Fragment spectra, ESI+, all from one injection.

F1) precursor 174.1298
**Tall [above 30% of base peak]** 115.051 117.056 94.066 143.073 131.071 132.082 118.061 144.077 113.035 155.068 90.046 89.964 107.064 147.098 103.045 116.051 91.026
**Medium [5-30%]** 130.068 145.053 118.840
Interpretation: Mass differences fit C3H6 to 132.082. By mass alone: 94.066 C6H8N+. No confident formula. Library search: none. RT = 20.8 min

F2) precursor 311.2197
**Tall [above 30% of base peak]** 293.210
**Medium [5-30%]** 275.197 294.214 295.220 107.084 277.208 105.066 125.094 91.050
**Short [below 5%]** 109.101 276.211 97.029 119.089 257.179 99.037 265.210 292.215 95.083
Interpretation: Mass differences fit 2 H2O to 275.197. Ranked ion formulas (unconfirmed): C16H32NaO4+ (72% of fragment height). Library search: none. RT = 20.9 min

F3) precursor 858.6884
**Tall [above 30% of base peak]** 368.301 439.361 367.297 [C26H39O+] 438.356 [C26H48NO4+] 385.309 [C26H41O2+] 386.310 842.658
**Medium [5-30%]** 440.365 843.661 369.306 387.310 443.308 349.286 [C26H37+] 403.322 350.289 [C18H40NO5+] 824.653
**Short [below 5%]** 404.319 825.641 422.332 844.668 370.313 468.377
Interpretation: C52H92NO8+; most likely C26H44O4 as [2M+NH4]+. No structure assigned. Class: Steroids and steroid derivatives. Another ion of the same compound would help confirm this. RT = 20.8 min

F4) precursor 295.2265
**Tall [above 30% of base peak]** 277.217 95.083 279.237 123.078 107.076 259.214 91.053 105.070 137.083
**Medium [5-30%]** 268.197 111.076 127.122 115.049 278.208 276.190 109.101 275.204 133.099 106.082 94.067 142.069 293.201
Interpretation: Tentative composition C18H31O3+. Some main peaks are unassigned, so the spectrum may be mixed. RT = 22.3 min

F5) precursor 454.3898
**Tall [above 30% of base peak]** 365.319 [C27H41+ (loss of H11NO4)] 383.328 [C27H43O+ (loss of H9NO3)]
**Medium [5-30%]** 366.323 384.334 401.336 [C27H45O2+ (loss of 2 H2O + NH3)] 109.102 [C8H13+]
**Short [below 5%]** 105.068 381.316 402.334 367.326 95.083 107.081 363.294 119.084 385.341
Interpretation: Tentatively 5beta-cholestane-3alpha,7alpha,12alpha,26-tetrol, CC(CO)CCCC(C)C1CCC2C3C(O)CC4CC(O)CCC4(C)C3CC(O)C12C or a related isomer (C27H48O4, [M+NH4]+). RT = 21.2 min.
Possible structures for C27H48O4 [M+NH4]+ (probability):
  Cholestane-3,7,12,25-tetrol, CC(CCCC(C)(C)O)C1CCC2C3C(O)CC4CC(O)CCC4(C)C3CC(O)C12C (8%)
  5beta-Cholestane-3alpha,7alpha,12alpha,23-tetrol, CC(C)CC(O)CC(C)C1CCC2C3C(O)CC4CC(O)CCC4(C)C3CC(O)C12C (5%)
  5beta-cholestane-3alpha,7alpha,12alpha,24-tetrol, CC(C)C(O)CCC(C)C1CCC2C3C(O)CC4CC(O)CCC4(C)C3CC(O)C12C (4%)
  5beta-cholestane-3alpha,7alpha,12alpha,26-tetrol, CC(CO)CCCC(C)C1CCC2C3C(O)CC4CC(O)CCC4(C)C3CC(O)C12C (3%)
  not listed (80%)

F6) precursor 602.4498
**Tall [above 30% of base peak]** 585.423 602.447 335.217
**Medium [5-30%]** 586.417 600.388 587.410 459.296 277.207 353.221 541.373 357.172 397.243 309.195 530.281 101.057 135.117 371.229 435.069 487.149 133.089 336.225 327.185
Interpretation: By mass alone: 135.117 C10H15+. No confident formula. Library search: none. RT = 21.6 min

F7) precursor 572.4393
**Tall [above 30% of base peak]** 415.253 [C18H39O10+] 555.408 [C28H59O10+ (loss of NH3)]
**Medium [5-30%]** 556.413 416.253 371.226 [C16H35O9+] 327.199 [C14H31O8+] 133.085 [C6H13O3+] 309.189 [C14H29O7+] 273.244
**Short [below 5%]** 557.414 283.172 [C12H27O7+] 291.242 397.247 353.217 511.382 417.262 328.197
Interpretation: C28H62NO10+; most likely C28H58O10 as [M+NH4]+. No structure assigned. RT = 23.2 min.
Possible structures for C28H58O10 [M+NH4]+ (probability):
  CCCCCCCCCCOCCOCCOCCOCCOCCOCCOCCOCCOCCO (49%)
  CC(C)CCCCCCCOCCOCCOCCOCCOCCOCCOCCOCCOCCO (4%)
  not listed (47%)

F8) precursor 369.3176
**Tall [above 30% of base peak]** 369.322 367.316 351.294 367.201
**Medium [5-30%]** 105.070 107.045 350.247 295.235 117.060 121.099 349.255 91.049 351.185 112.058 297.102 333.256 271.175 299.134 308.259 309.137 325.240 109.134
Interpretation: By mass alone: 105.070 C8H9+. No confident formula. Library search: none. RT = 20.1 min

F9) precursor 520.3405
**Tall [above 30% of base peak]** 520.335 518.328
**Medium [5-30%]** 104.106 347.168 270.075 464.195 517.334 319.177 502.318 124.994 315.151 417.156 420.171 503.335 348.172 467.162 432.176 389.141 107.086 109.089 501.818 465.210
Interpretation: By mass alone: 107.086 C8H11+, 104.106 C5H14NO+. Possible markers: 104.106 (choline). No confident formula. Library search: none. RT = 21.3 min

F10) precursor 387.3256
**Tall [above 30% of base peak]** 369.312 [C26H41O+ (loss of H2O)]
**Medium [5-30%]** 351.305 [C26H39+ (loss of 2 H2O)] 370.319 387.323 [C26H43O2+ (precursor)] 105.072 119.083 95.082 109.100 [C8H13+] 371.227 385.283
**Short [below 5%]** 333.176 145.102 [C11H13+] 261.228 307.224 367.284 343.169 303.160 301.136 269.213 287.227 331.143 281.211
Interpretation: Tentative composition C26H43O2+. RT = 20.1 min

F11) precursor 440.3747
**Tall [above 30% of base peak]** 369.317 [C26H41O+ (loss of H9NO3)] 387.324 [C26H43O2+ (loss of 2 H2O + NH3)]
**Medium [5-30%]** 370.316 351.300 [C26H39+ (loss of H11NO4)] 388.326
**Short [below 5%]** 107.083 [C8H11+] 105.068 [C8H9+] 371.326 352.315 119.086 389.328 438.286 95.080
Interpretation: Tentatively CC(CCC(C)(C)O)C1CCC2C3C(O)CC4CC(O)CCC4(C)C3CC(O)C12C or a related isomer (C26H46O4, [M+NH4]+). Class: Steroids and steroid derivatives. RT = 20.1 min.
Possible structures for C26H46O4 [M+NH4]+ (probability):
  CC(CCC(C)(C)O)C1CCC2C3C(O)CC4CC(O)CCC4(C)C3CC(O)C12C (41%)
  CCC(O)CCC(C)C1CCC2C3C(O)CC4CC(O)CCC4(C)C3CC(O)C12C (10%)
  not listed (49%)

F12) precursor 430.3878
**Tall [above 30% of base peak]** 311.293 [C20H39O2+] 430.386 [C25H52NO4+ (precursor)]
**Medium [5-30%]** 312.296
**Short [below 5%]** 428.340 313.299
Interpretation: Tentatively bis(2-hydroxyethyl)-methyl-(2-octadecanoyloxyethyl)azanium, CCCCCCCCCCCCCCCCCC(=O)OCC[N+](C)(CCO)CCO or a related isomer (C25H52NO4, [M]+). RT = 22.8 min.
Possible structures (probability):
  bis(2-hydroxyethyl)-methyl-(2-octadecanoyloxyethyl)azanium, CCCCCCCCCCCCCCCCCC(=O)OCC[N+](C)(CCO)CCO as [M]+ (62%)
  2-(2-prop-2-enoxyethoxy)ethyl octadecanoate, C=CCOCCOCCOC(=O)CCCCCCCCCCCCCCCCC as [M+NH4]+ (4%)
  2-[2-[2-(methylamino)ethoxy]ethoxy]ethyl octadecanoate, CCCCCCCCCCCCCCCCCC(=O)OCCOCCOCCNC as [M+H]+ (3%)
  not listed (31%)

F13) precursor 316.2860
**Tall [above 30% of base peak]** 106.086 [C4H12NO2+] 316.283 [C18H38NO3+ (precursor)]
**Medium [5-30%]** 255.230 [C16H31O2+ (loss of C2H7NO)] 298.272 [C18H36NO2+ (loss of H2O)] 107.086
**Short [below 5%]** 256.230 88.073 299.275
Interpretation: Likely N,N-bis(2-hydroxyethyl)tetradecanamide, CCCCCCCCCCCCCC(=O)N(CCO)CCO or a close isomer (C18H37NO3, [M+H]+). Class: Fatty Acyls. RT = 23.3 min.
Possible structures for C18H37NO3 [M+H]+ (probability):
  N,N-bis(2-hydroxyethyl)tetradecanamide, CCCCCCCCCCCCCC(=O)N(CCO)CCO (72%)
  not listed (28%)

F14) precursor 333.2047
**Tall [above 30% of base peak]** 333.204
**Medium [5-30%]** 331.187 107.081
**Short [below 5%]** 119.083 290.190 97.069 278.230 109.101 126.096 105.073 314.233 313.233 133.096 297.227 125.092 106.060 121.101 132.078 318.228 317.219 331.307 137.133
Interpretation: By mass alone: 121.101 C9H13+, 109.101 C8H13+. No confident formula. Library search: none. RT = 20.0 min

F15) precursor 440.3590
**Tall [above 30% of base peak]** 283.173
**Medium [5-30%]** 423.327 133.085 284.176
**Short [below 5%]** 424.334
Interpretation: Mass differences fit NH3 to 423.327. Ranked ion formulas (unconfirmed): C26H50NO2S+ (64% of fragment height). The first would be C26H49NO2S as [M+H]+. If C26H50NO2S+: fragment formulas: 423.327 C26H47O2S+, 283.173 C16H27O2S+. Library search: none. RT = 23.5 min

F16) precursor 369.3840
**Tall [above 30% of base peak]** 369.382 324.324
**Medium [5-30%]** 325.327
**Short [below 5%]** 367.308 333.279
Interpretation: Mass differences fit C2H7N to 324.324. Ranked ion formulas (unconfirmed): C23H49N2O+ (50% of fragment height). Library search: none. RT = 22.2 min

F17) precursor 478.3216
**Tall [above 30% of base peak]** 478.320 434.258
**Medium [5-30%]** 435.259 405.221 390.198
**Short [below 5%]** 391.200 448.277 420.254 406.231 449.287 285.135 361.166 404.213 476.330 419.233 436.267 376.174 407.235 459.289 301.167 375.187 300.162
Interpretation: [M+H]+ of C33H39N3; best candidate, uncertain: CCN=C1C=CC(=C(c2ccc(N(CC)CC)cc2)c2ccc(N(CC)CC)cc2)c2ccccc21. RT = 20.9 min

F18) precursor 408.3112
**Tall [above 30% of base peak]** 355.262 [C24H35O2+ (loss of 2 H2O + NH3)] 357.276 373.272 [C24H37O3+ (loss of H2O + NH3)] 337.251 [C24H33O+ (loss of H9NO3)]
**Medium [5-30%]** 356.267 374.276 339.271 408.307 [C24H42NO4+ (precursor)] 338.249 [C23H32NO+ (loss of CH10O3)] 105.068 [C8H9+] 107.084 [C8H11+] 358.277 119.083
**Short [below 5%]** 319.235 121.099 109.098 375.285 133.099 135.112
Interpretation: C24H42NO4+; most likely C24H38O4 as [M+NH4]+. No structure assigned. RT = 20.6 min.
Possible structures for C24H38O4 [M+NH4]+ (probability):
  3a,7k-chenodeoxy-cholic-acid, CC(CCC(=O)O)C1CCC2C3C(=O)CC4CC(O)CCC4(C)C3CCC12C (30%)
  12alpha-hydroxy-3-oxo-5beta-cholan-24-oate, CC(CCC(=O)O)C1CCC2C3CCC4CC(=O)CCC4(C)C3CC(O)C12C (17%)
  CC(CCC(=O)O)C1CCC2C3CC(=O)C4CC(O)CCC4(C)C3CCC12C (5%)
  not listed (48%)

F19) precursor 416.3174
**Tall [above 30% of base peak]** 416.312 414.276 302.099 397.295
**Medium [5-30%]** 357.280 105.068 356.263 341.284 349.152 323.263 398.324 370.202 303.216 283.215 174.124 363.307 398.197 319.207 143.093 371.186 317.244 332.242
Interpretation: Ion formula C26H42NO3+; adduct and structure open. Another ion of the same compound would help confirm this. RT = 20.7 min

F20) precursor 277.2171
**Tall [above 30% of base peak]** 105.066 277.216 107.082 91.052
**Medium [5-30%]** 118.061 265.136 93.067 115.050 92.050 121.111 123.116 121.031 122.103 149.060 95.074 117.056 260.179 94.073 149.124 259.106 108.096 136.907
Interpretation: Tentative composition C18H29O2+. Another ion of the same compound would help confirm this. Some main peaks are unassigned, so the spectrum may be mixed. RT = 21.2 min

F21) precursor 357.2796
**Tall [above 30% of base peak]** 357.277
**Medium [5-30%]** 105.068 [C8H9+] 107.085 [C8H11+] 119.084 [C9H11+] 275.197 [C18H27O2+ (loss of C6H10)] 339.267 [C24H35O+ (loss of H2O)]
**Short [below 5%]** 95.081 121.099 [C9H13+] 109.102 [C8H13+] 91.050 133.100 [C10H13+] 135.117 [C10H15+] 321.256 [C24H33+ (loss of 2 H2O)] 93.067 276.202 257.223 [C19H29+] 301.215 [C20H29O2+ (loss of C4H8)] 131.084 [C10H11+] 147.118 289.218 101.056 261.180
Interpretation: Tentative composition C24H37O2+. RT = 19.8 min

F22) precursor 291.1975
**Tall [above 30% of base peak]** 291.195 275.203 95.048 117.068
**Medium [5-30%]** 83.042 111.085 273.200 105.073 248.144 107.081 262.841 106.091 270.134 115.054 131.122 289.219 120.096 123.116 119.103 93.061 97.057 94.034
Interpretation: Tentative composition C18H27O3+. Some main peaks are unassigned, so the spectrum may be mixed. RT = 20.0 min

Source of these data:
Acquired on: micrOTOF-Q II
Preparation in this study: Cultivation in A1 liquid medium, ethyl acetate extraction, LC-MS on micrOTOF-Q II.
This injection: run type: medium control; extract: ethyl acetate; medium: A1 liquid medium; material: bacterial culture extract; method: micrOTOF-Q II
Project: Marine Bacteria from Sao / Brazil
Keywords: Marine, Bacteria
Repository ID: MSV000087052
